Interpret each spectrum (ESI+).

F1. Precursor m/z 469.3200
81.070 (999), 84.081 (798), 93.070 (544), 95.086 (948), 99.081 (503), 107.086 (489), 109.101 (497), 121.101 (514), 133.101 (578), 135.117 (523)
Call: Small ions: 133.101 C10H13+, 109.101 C8H13+, 107.086 C8H11+, 95.086 C7H11+, 93.070 C7H9+, 84.081 C5H10N+, 81.070 C6H9+. Possible markers: 84.081 (lysine or pipecolate immonium). Ranked ion formulas (unconfirmed): C32H41N2O+, score 0.10. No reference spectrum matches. Retention time: 4.5 min.

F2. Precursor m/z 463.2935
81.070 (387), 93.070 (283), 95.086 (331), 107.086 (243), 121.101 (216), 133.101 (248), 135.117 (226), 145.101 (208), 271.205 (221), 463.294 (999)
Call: Small ions: 145.101 C11H13+, 133.101 C10H13+, 107.086 C8H11+, 95.086 C7H11+, 93.070 C7H9+, 81.070 C6H9+. Ranked ion formulas (unconfirmed): C29H39N2O3+, score 0.09. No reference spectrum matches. Retention time: 4.5 min.

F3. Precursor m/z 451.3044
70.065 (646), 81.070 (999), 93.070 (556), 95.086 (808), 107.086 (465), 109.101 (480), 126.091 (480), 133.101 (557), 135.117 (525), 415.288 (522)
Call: Small ions: 133.101 C10H13+, 109.101 C8H13+, 107.086 C8H11+, 95.086 C7H11+, 93.070 C7H9+, 81.070 C6H9+, 70.065 C4H8N+. Possible markers: 70.065 (proline immonium). No confident formula. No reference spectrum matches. Retention time: 4.6 min.

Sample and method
Sample origin: Homo sapiens
Mass spectrometer: Q Exactive
Method: C18 positive ESI, Q Exactive
Extract: ethanol-water (9:1)
Material: feces
Clinical group: healthy
Study: Amerindians UrbanizationGradient
MassIVE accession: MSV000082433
